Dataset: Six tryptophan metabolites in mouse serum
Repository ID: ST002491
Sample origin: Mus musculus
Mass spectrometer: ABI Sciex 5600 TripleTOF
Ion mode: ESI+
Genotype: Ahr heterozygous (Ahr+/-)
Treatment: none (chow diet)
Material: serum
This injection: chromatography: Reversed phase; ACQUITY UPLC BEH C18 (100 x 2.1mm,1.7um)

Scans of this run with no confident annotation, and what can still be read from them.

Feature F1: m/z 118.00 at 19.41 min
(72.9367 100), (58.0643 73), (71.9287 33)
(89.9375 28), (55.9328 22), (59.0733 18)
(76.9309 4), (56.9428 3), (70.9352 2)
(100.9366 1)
Likely inorganic or metal-containing ion.

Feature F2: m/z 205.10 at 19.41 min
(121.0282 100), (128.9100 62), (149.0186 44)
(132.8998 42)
Likely inorganic or metal-containing ion. This scan alone may not settle the call.

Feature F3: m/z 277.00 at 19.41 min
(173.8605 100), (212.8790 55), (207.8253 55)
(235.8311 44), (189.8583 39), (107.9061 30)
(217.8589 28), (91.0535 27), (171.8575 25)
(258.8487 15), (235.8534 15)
Likely inorganic or metal-containing ion. This scan alone may not settle the call.

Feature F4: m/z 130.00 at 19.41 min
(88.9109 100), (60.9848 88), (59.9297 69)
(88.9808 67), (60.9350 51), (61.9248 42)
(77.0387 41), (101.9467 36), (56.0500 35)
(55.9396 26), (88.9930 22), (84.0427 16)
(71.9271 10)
Likely inorganic or metal-containing ion. This scan alone may not settle the call.

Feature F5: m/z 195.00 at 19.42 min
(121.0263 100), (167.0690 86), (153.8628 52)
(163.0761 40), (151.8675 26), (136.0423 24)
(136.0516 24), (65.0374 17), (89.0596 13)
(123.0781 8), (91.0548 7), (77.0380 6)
Likely inorganic or metal-containing ion. This scan alone may not settle the call.

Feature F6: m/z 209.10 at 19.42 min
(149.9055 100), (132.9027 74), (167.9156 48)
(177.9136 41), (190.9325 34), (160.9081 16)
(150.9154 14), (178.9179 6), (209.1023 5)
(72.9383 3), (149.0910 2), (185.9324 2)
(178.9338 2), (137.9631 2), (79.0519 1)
Likely inorganic or metal-containing ion.

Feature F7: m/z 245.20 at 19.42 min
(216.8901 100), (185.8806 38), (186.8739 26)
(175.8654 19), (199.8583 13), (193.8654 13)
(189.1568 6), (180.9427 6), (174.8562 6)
Likely inorganic or metal-containing ion. This scan alone may not settle the call.

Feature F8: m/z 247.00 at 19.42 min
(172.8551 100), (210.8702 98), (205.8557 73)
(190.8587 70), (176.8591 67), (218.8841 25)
Likely inorganic or metal-containing ion. This scan alone may not settle the call.

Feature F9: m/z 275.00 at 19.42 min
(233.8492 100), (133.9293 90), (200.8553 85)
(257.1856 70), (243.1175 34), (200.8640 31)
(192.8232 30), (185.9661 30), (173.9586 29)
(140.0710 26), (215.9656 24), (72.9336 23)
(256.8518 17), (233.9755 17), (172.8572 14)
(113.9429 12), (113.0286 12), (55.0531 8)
Likely inorganic or metal-containing ion. This scan alone may not settle the call.

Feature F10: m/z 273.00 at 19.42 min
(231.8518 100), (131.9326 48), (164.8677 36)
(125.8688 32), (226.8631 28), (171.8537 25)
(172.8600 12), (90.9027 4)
Likely inorganic or metal-containing ion.

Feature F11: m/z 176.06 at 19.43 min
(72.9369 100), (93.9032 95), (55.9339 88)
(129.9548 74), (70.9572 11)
Likely inorganic or metal-containing ion. This scan alone may not settle the call.

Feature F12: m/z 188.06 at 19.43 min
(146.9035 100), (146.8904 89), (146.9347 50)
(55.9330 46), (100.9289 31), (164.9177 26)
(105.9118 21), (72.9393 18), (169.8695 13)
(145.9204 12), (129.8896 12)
Likely inorganic or metal-containing ion. This scan alone may not settle the call.

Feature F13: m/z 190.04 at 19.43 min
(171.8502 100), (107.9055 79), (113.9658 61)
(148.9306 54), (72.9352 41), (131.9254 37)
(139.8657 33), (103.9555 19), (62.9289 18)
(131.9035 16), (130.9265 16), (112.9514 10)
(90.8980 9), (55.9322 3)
Likely inorganic or metal-containing ion.

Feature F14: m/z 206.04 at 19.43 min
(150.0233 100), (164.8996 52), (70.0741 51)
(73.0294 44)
Likely inorganic or metal-containing ion. This scan alone may not settle the call.

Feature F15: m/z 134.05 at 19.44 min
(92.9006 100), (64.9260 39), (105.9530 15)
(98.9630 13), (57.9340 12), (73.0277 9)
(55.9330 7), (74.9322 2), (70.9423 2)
Likely inorganic or metal-containing ion.

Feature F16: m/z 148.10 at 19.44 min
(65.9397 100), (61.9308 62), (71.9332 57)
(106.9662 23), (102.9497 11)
Likely inorganic or metal-containing ion. This scan alone may not settle the call.

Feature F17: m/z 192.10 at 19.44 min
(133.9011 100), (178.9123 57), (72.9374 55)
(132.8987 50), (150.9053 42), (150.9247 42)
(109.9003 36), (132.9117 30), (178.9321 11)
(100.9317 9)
Likely inorganic or metal-containing ion.

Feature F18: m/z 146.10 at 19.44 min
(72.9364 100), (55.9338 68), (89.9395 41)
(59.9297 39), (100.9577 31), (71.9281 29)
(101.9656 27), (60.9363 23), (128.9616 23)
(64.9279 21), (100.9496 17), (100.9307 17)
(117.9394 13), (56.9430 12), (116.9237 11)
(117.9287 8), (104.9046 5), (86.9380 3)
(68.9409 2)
Likely inorganic or metal-containing ion.

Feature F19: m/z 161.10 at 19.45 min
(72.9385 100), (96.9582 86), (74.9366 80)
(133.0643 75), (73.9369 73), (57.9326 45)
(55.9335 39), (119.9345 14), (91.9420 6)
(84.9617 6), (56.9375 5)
Likely inorganic or metal-containing ion.

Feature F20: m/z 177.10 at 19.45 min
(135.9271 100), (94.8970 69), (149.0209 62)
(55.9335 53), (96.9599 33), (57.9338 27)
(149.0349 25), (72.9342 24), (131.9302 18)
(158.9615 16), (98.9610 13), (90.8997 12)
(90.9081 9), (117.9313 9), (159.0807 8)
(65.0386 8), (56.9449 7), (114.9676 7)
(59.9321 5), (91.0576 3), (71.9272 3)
Likely inorganic or metal-containing ion. This scan alone may not settle the call.

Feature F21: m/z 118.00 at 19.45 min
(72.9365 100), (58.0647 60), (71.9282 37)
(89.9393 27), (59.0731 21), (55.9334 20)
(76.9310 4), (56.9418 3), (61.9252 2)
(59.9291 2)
Likely inorganic or metal-containing ion.

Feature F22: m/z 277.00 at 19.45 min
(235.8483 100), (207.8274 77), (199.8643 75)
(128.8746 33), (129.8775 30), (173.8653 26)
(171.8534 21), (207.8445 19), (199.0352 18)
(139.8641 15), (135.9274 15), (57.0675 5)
Likely inorganic or metal-containing ion. This scan alone may not settle the call.
